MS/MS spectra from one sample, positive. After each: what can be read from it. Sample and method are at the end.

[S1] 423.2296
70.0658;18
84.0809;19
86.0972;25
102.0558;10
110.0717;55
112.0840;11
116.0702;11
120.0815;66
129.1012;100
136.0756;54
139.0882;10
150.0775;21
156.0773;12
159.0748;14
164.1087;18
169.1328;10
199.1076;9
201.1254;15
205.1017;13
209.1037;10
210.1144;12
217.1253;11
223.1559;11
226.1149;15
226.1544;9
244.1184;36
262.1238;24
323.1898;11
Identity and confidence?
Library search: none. No confident formula. By mass alone: 136.0756 C8H10NO+, 116.0702 C5H10NO2+, 86.0972 C5H12N+, 84.0809 C5H10N+, 70.0658 C4H8N+. Retention 3.2 min.

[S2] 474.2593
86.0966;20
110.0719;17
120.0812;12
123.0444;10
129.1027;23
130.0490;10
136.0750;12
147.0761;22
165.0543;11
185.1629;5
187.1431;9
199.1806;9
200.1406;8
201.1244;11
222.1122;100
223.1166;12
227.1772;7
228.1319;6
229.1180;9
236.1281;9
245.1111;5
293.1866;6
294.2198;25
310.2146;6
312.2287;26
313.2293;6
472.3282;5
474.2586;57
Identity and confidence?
Tentative composition C25H36N3O6+. Retention 3.2 min.
Fragment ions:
  86.0966 C5H12N+
  110.0719 C5H8N3+
  123.0444 C7H7O2+
  130.0490 C5H8NO3+
  136.0750 C8H10NO+
  147.0761 C5H11N2O3+
  165.0543 C9H9O3+
  187.1431 C9H19N2O2+
  199.1806 C11H23N2O+
  222.1122 C12H16NO3+
  229.1180 C10H17N2O4+
  236.1281 C13H18NO3+
  293.1866 C16H25N2O3+
  294.2198 C21H28N+
  310.2146 C21H28NO+
  312.2287 C16H30N3O3+
  474.2586 C25H36N3O6+ (precursor)
Candidates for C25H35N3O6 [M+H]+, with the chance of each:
  Di-dihydrocaffeoyl spermidine, O=C(CCc1ccc(O)c(O)c1)NCCCCNCCCNC(=O)CCc1ccc(O)c(O)c1: 12%
  other: 88%

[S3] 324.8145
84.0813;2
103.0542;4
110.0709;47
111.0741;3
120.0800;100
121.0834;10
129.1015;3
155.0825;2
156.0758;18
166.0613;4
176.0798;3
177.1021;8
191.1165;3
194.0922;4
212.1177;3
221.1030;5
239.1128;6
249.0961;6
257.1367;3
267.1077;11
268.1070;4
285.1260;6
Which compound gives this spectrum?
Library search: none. No confident formula. By mass alone: 110.0709 C5H8N3+. Retention 3.2 min.

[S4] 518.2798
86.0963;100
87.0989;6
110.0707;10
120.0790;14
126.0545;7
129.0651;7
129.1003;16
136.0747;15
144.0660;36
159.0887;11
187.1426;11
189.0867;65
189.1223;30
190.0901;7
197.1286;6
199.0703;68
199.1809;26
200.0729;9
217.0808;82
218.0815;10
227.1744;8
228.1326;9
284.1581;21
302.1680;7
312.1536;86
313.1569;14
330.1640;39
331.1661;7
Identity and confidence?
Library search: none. No confident formula. By mass alone: 144.0660 C6H10NO3+, 129.0651 C5H9N2O2+, 110.0707 C5H8N3+, 86.0963 C5H12N+. Retention 3.3 min.

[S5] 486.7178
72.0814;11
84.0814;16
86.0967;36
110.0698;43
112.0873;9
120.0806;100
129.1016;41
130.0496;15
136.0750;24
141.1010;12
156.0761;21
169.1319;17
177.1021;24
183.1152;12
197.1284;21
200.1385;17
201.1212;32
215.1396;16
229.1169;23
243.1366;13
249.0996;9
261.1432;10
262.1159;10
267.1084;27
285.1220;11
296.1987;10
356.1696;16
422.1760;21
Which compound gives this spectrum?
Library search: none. No confident formula. By mass alone: 156.0761 C6H10N3O2+, 130.0496 C5H8NO3+, 86.0967 C5H12N+, 84.0814 C5H10N+, 72.0814 C4H10N+. Retention 3.3 min.

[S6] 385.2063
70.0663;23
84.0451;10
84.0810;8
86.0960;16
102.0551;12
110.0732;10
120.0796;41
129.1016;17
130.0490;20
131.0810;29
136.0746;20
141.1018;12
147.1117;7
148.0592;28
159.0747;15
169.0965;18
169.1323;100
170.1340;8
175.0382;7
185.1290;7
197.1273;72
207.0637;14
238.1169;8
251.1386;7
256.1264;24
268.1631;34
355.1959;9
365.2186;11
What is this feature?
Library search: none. No confident formula. By mass alone: 147.1117 C6H15N2O2+, 131.0810 C5H11N2O2+, 130.0490 C5H8NO3+, 102.0551 C4H8NO2+, 86.0960 C5H12N+, 84.0810 C5H10N+, 84.0451 C4H6NO+. Retention 3.3 min.

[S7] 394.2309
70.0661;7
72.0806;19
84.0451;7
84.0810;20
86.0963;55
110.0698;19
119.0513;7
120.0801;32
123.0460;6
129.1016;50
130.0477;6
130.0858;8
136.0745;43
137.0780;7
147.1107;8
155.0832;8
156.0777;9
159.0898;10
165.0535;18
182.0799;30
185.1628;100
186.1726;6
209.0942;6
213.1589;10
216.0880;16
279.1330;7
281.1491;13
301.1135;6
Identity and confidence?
The ion is C20H32N3O5+. Likely class: Polypeptides. Retention 3.3 min.
Fragment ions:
  72.0806 C4H10N+
  84.0451 C4H6NO+
  84.0810 C5H10N+
  86.0963 C5H12N+
  130.0858 C6H12NO2+
  136.0745 C8H10NO+
  165.0535 C9H9O3+
  213.1589 C11H21N2O2+
  216.0880 C12H12N2O2+•
  279.1330 C14H19N2O4+
  281.1491 C14H21N2O4+

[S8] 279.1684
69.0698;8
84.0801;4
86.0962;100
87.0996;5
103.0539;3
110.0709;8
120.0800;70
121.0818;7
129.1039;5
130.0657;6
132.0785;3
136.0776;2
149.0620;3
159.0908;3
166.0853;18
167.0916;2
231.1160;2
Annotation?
Tentatively H-Leu-Phe-OH, CC(C)CC(N)C(=O)NC(Cc1ccccc1)C(=O)O or a related isomer (C15H22N2O3, [M+H]+). Likely class: Carboxylic acids and derivatives. Retention 3.3 min.
Fragment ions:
  69.0698 C5H9+
  86.0962 C5H12N+
  130.0657 C9H8N+
  166.0853 C9H12NO2+
Candidates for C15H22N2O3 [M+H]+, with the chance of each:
  H-Leu-Phe-OH, CC(C)CC(N)C(=O)NC(Cc1ccccc1)C(=O)O: 31%
  Phenylalanylisoleucine, CCC(C)C(NC(=O)C(N)Cc1ccccc1)C(=O)O: 11%
  H-Ile-Phe, CCC(C)C(N)C(=O)NC(Cc1ccccc1)C(=O)O: 8%
  H-Phe-Leu-OH, CC(C)CC(NC(=O)C(N)Cc1ccccc1)C(=O)O: 3%
  other: 47%

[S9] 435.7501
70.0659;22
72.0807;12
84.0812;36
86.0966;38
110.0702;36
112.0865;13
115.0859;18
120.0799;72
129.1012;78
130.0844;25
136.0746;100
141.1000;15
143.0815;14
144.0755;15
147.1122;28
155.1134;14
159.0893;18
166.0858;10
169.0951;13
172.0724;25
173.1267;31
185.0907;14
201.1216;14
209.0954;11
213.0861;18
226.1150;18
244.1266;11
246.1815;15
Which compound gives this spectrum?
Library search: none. No confident formula. By mass alone: 147.1122 C6H15N2O2+, 143.0815 C6H11N2O2+, 115.0859 C5H11N2O+, 112.0865 C5H10N3+, 86.0966 C5H12N+, 84.0812 C5H10N+, 72.0807 C4H10N+. Retention 3.3 min.

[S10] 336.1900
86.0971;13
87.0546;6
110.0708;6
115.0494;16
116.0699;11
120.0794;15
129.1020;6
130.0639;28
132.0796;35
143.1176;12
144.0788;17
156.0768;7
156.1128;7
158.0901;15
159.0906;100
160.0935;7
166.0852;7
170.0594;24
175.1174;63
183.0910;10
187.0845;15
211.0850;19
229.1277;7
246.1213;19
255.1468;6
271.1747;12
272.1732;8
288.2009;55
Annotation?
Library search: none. No confident formula. By mass alone: 159.0906 C10H11N2+, 156.1128 C7H14N3O+, 143.1176 C7H15N2O+, 116.0699 C5H10NO2+, 115.0494 C4H7N2O2+, 110.0708 C5H8N3+, 87.0546 C3H7N2O+, 86.0971 C5H12N+. Retention 3.3 min.

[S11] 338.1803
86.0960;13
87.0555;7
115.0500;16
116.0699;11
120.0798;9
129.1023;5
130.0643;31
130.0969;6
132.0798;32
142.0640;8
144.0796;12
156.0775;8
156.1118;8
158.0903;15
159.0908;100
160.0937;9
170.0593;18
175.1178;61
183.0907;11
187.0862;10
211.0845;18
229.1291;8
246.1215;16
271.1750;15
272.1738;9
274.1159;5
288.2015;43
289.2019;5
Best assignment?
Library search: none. No confident formula. By mass alone: 159.0908 C10H11N2+, 132.0798 C9H10N+, 130.0969 C5H12N3O+, 130.0643 C9H8N+, 116.0699 C5H10NO2+, 115.0500 C4H7N2O2+, 87.0555 C3H7N2O+, 86.0960 C5H12N+. Retention 3.3 min.

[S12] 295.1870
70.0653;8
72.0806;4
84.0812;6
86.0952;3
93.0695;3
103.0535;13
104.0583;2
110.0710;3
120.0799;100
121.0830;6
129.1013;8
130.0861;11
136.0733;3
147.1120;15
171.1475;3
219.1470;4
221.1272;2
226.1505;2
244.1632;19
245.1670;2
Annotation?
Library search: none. No confident formula. By mass alone: 147.1120 C6H15N2O2+, 130.0861 C6H12NO2+, 84.0812 C5H10N+, 70.0653 C4H8N+. Retention 3.3 min.

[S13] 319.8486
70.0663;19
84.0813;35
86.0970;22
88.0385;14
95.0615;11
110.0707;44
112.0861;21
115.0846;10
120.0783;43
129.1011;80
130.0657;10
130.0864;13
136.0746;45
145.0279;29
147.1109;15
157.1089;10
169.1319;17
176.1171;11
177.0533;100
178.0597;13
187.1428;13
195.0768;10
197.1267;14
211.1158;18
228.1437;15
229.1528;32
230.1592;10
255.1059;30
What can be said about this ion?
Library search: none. No confident formula. By mass alone: 112.0861 C5H10N3+, 110.0707 C5H8N3+, 88.0385 C3H6NO2+, 86.0970 C5H12N+, 84.0813 C5H10N+. Retention 3.3 min.

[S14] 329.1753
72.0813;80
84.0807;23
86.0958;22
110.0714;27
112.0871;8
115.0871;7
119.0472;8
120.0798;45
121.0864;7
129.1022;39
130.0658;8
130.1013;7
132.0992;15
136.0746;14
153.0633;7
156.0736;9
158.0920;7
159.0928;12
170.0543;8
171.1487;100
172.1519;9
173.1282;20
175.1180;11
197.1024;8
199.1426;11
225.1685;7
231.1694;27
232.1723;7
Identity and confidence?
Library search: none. No confident formula. By mass alone: 158.0920 C6H12N3O2+, 121.0864 C5H13O3+, 115.0871 C5H11N2O+, 86.0958 C5H12N+, 84.0807 C5H10N+, 72.0813 C4H10N+. Retention 3.3 min.

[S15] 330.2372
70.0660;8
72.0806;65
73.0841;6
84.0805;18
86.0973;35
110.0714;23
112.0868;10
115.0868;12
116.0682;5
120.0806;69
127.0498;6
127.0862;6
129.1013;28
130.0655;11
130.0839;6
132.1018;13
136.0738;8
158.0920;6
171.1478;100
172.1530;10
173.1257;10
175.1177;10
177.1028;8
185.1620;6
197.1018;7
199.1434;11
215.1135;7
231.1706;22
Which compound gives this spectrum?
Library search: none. No confident formula. By mass alone: 158.0920 C6H12N3O2+, 132.1018 C6H14NO2+, 130.0655 C9H8N+, 127.0498 C5H7N2O2+, 115.0868 C5H11N2O+, 84.0805 C5H10N+, 72.0806 C4H10N+. Retention 3.4 min.

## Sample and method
Source given for the study: food metagenome
Acquired on: maXis
Study design: Grain, plant, animal-feed and complex food samples from the Global FoodOmics project were profiled by untargeted LC-MS/MS. The design is a survey of many different foods with no intervention.
Extract: ethanol
Material: Tomatoes_canned_low_sodium
Method: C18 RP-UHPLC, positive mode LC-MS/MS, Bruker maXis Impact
Food description: tomato
Study: GFOP - Food - Plate22 grain complex
Tags: Global FoodOmics, GFOP, grain, complex, metabolome, microbiome
